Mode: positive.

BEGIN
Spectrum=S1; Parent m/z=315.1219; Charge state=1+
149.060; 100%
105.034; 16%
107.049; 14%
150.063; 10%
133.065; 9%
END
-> [M+H]+ of C18H18O5, probably Diethylene glycol dibenzoate, O=C(OCCOCCOC(=O)c1ccccc1)c1ccccc1. Elutes at 143 s.
Ranked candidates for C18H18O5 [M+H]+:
  0.83 Diethylene glycol dibenzoate, O=C(OCCOCCOC(=O)c1ccccc1)c1ccccc1
  0.17 none of these
Peak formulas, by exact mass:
  m/z 149.060 C9H9O2+ (piece *CCOC(=O)c1ccccc1)
  m/z 133.065 C9H9O+
  m/z 107.049 C7H7O+ (piece *C(=O)c1ccccc1)
  m/z 105.034 C7H5O+ benzoyl

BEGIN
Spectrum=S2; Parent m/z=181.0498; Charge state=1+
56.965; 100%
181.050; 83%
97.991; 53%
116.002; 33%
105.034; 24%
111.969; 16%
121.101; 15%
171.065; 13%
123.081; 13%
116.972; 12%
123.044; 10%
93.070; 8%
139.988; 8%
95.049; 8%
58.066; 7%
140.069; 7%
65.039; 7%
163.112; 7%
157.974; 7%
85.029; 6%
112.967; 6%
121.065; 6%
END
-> Tentative composition C9H9O4+. Much of the strong signal is not assigned to this ion. Elutes at 143 s.

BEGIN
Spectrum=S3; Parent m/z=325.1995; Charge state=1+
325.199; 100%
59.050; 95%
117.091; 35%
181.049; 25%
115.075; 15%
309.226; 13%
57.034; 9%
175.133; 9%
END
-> Small ions: 59.050 C3H7O+, 57.034 C3H5O+. Tentative formulas, best first: C18H29O5+, score 0.22. Elutes at 145 s.

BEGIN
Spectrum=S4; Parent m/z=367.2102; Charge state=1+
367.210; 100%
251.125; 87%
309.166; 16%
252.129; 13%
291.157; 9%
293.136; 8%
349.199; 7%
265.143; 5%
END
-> C18H32NaO6+; most likely C18H32O6 as [M+Na]+. No structure assigned. Elutes at 149 s.
Peak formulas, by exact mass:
  m/z 367.210 C18H32NaO6+ (precursor)
  m/z 349.199 C18H30NaO5+ (H2O lost)
  m/z 309.166 C15H26NaO5+ (C3H6O lost)
  m/z 293.136 C14H22NaO5+ (C4H10O lost)
  m/z 291.157 C15H24NaO4+ (C3H8O2 lost)
  m/z 265.143 C15H21O4+
  m/z 251.125 C12H20NaO4+

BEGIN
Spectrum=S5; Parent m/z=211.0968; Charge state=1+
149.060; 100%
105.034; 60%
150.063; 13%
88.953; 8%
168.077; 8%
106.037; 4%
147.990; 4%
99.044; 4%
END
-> [M+H]+ of C11H14O4; best candidate, uncertain: 2-(2-Hydroxyethoxy)ethyl benzoate, O=C(OCCOCCO)c1ccccc1. Elutes at 151 s.
Ranked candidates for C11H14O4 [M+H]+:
  0.60 2-(2-Hydroxyethoxy)ethyl benzoate, O=C(OCCOCCO)c1ccccc1
  0.40 none of these
Peak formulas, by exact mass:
  m/z 149.060 C9H9O2+ (C2H6O2 lost)
  m/z 105.034 C7H5O+
  m/z 99.044 C5H7O2+

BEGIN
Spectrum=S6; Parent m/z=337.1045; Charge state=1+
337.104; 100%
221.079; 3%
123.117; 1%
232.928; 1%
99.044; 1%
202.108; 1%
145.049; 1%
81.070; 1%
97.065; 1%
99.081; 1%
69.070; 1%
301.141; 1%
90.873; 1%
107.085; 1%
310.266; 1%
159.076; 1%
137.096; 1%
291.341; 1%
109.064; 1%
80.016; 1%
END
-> Tentative composition C18H18NaO5+. Elutes at 152 s.
Peak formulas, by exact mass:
  m/z 337.104 C18H18NaO5+ (precursor)
  m/z 221.079 C10H14NaO4+
  m/z 145.049 C6H9O4+
  m/z 137.096 C9H13O+
  m/z 109.064 C7H9O+
  m/z 107.085 C8H11+
  m/z 99.081 C6H11O+
  m/z 99.044 C5H7O2+
  m/z 97.065 C6H9O+
  m/z 81.070 C6H9+
  m/z 69.070 C5H9+

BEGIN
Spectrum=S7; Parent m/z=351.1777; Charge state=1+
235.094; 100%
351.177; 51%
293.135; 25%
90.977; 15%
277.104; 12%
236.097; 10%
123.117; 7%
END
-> C17H28NaO6+; most likely C17H28O6 as [M+Na]+. No structure assigned. Elutes at 152 s.
Peak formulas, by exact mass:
  m/z 351.177 C17H28NaO6+ (precursor)
  m/z 293.135 C14H22NaO5+ (C3H6O lost)
  m/z 277.104 C13H18NaO5+ (C4H10O lost)
  m/z 235.094 C11H16NaO4+
  m/z 123.117 C9H15+

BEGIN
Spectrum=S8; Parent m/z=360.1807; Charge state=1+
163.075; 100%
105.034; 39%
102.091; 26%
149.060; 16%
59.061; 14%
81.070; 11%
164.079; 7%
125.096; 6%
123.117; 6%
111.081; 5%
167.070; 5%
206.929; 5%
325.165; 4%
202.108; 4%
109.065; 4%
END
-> Tentative composition C20H26NO5+. Elutes at 152 s.
Peak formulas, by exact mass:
  m/z 202.108 C9H16NO4+
  m/z 167.070 C9H11O3+
  m/z 163.075 C10H11O2+
  m/z 149.060 C9H9O2+
  m/z 125.096 C8H13O+
  m/z 123.117 C9H15+
  m/z 111.081 C7H11O+
  m/z 109.065 C7H9O+
  m/z 105.034 C7H5O+
  m/z 81.070 C6H9+

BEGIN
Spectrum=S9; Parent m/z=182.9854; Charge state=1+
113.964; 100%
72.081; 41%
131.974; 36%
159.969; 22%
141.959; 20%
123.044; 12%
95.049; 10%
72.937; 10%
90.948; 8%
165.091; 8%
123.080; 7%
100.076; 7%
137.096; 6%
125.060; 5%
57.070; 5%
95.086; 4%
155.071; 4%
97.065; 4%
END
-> Likely iron adduct ion: FeC5H7N2O2+. Elutes at 153 s.

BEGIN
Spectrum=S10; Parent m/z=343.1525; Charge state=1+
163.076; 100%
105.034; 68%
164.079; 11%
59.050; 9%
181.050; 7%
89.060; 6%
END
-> [M+H]+ of C20H22O5; best candidate, uncertain: Di(propylene glycol) dibenzoate, CC(COCC(C)OC(=O)c1ccccc1)OC(=O)c1ccccc1. Elutes at 156 s.
Ranked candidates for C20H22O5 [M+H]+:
  0.60 Di(propylene glycol) dibenzoate, CC(COCC(C)OC(=O)c1ccccc1)OC(=O)c1ccccc1
  0.11 2-(2-benzoyloxypropoxy)propyl benzoate, CC(COC(=O)c1ccccc1)OCC(C)OC(=O)c1ccccc1
  0.10 3-(3-benzoyloxypropoxy)propyl benzoate, O=C(OCCCOCCCOC(=O)c1ccccc1)c1ccccc1
  0.09 2-(1-benzoyloxypropan-2-yloxy)propyl benzoate, CC(COC(=O)c1ccccc1)OC(C)COC(=O)c1ccccc1
  0.10 none of these
Peak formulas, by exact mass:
  m/z 181.050 C9H9O4+
  m/z 163.076 C10H11O2+
  m/z 105.034 C7H5O+
  m/z 59.050 C3H7O+

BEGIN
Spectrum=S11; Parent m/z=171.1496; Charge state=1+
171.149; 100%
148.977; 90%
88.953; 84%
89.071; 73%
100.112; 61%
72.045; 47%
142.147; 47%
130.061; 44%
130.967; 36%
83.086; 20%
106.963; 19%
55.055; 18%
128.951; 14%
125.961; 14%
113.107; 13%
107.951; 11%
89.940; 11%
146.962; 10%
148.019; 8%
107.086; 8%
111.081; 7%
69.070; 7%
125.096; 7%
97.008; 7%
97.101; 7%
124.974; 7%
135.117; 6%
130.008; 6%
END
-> C9H19N2O+; most likely C9H18N2O as [M+H]+. No structure assigned. Elutes at 158 s.

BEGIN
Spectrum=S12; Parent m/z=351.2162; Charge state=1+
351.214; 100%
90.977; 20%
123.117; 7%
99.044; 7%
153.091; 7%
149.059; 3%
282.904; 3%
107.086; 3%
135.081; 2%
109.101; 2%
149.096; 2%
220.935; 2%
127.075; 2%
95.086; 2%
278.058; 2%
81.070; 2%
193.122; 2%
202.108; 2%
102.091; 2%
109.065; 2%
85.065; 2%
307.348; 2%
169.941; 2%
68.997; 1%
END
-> Tentative composition C20H31O5+. Elutes at 161 s.
Ranked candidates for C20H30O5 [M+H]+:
  0.16 CC(C)=CCCC1(C)OC1COC(=O)C12CCC(C)(C(=O)O1)C2(C)C
  0.84 none of these
Peak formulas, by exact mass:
  m/z 351.214 C20H31O5+ (precursor)
  m/z 193.122 C12H17O2+
  m/z 153.091 C9H13O2+
  m/z 149.096 C10H13O+
  m/z 149.059 C9H9O2+
  m/z 135.081 C9H11O+
  m/z 127.075 C7H11O2+
  m/z 123.117 C9H15+
  m/z 109.101 C8H13+
  m/z 109.065 C7H9O+
  m/z 107.086 C8H11+
  m/z 99.044 C5H7O2+
  m/z 95.086 C7H11+
  m/z 85.065 C5H9O+
  m/z 81.070 C6H9+
  m/z 68.997 C3HO2+

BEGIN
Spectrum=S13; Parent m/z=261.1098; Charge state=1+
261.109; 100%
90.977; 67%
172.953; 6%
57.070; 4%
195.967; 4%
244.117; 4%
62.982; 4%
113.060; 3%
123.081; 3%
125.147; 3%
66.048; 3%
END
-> Likely inorganic or metal-containing ion. Elutes at 161 s.

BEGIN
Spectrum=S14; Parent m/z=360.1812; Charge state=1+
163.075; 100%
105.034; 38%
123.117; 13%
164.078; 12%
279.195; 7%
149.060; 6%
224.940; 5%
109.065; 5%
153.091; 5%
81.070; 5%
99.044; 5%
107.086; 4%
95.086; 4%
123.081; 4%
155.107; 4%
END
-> [M+NH4]+ of C20H22O5; best candidate, uncertain: Di(propylene glycol) dibenzoate, CC(COCC(C)OC(=O)c1ccccc1)OC(=O)c1ccccc1. Elutes at 163 s.
Ranked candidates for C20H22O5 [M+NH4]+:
  0.59 Di(propylene glycol) dibenzoate, CC(COCC(C)OC(=O)c1ccccc1)OC(=O)c1ccccc1
  0.14 2-(2-benzoyloxypropoxy)propyl benzoate, CC(COC(=O)c1ccccc1)OCC(C)OC(=O)c1ccccc1
  0.06 2-(1-benzoyloxypropan-2-yloxy)propyl benzoate, CC(COC(=O)c1ccccc1)OC(C)COC(=O)c1ccccc1
  0.04 3-(3-benzoyloxypropoxy)propyl benzoate, O=C(OCCCOCCCOC(=O)c1ccccc1)c1ccccc1
  0.17 none of these
Peak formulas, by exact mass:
  m/z 163.075 C10H11O2+
  m/z 155.107 C9H15O2+
  m/z 153.091 C9H13O2+
  m/z 149.060 C9H9O2+
  m/z 123.117 C9H15+
  m/z 123.081 C8H11O+
  m/z 109.065 C7H9O+
  m/z 107.086 C8H11+
  m/z 105.034 C7H5O+
  m/z 99.044 C5H7O2+
  m/z 95.086 C7H11+
  m/z 81.070 C6H9+

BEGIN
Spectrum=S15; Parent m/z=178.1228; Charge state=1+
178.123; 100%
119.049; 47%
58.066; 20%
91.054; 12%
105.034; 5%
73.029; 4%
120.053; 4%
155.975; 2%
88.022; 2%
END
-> [M]+ of C11H16NO, probably trimethyl(phenacyl)azanium, C[N+](C)(C)CC(=O)c1ccccc1. Elutes at 163 s.
Ranked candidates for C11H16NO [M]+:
  0.76 trimethyl(phenacyl)azanium, C[N+](C)(C)CC(=O)c1ccccc1
  0.24 none of these
Peak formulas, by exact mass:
  m/z 178.123 C11H16NO+ (precursor)
  m/z 119.049 C8H7O+ (piece *CC(=O)c1ccccc1)
  m/z 105.034 C7H5O+ benzoyl
  m/z 91.054 C7H7+ (C4H9NO lost)
  m/z 58.066 C3H8N+ dimethyliminium

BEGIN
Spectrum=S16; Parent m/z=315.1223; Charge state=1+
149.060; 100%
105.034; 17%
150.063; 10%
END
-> [M+H]+ of C18H18O5, probably Diethylene glycol dibenzoate, O=C(OCCOCCOC(=O)c1ccccc1)c1ccccc1. Elutes at 164 s.
Ranked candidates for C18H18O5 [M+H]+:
  0.84 Diethylene glycol dibenzoate, O=C(OCCOCCOC(=O)c1ccccc1)c1ccccc1
  0.16 none of these
Peak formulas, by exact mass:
  m/z 149.060 C9H9O2+ (piece *CCOC(=O)c1ccccc1)
  m/z 105.034 C7H5O+ benzoyl

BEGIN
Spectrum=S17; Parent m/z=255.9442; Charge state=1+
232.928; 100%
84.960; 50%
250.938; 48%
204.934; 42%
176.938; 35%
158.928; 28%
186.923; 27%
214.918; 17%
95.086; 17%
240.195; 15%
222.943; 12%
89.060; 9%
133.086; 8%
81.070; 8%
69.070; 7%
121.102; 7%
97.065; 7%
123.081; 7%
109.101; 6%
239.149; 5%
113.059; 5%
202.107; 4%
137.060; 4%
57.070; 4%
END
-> Likely inorganic or metal-containing ion. Elutes at 167 s.

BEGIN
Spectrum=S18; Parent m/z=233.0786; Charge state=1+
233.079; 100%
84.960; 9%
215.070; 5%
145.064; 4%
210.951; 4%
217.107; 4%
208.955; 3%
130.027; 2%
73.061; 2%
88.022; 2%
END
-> Likely inorganic or metal-containing ion. A better scan would help confirm this. Elutes at 170 s.

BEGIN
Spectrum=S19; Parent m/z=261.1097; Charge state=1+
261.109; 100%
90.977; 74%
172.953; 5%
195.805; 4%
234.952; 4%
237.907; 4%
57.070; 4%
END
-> Composition C13H18NaO4+; not identified further. Another ion of the same compound would help confirm this. Elutes at 171 s.

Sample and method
Mass spectrometer: Q Exactive
Sample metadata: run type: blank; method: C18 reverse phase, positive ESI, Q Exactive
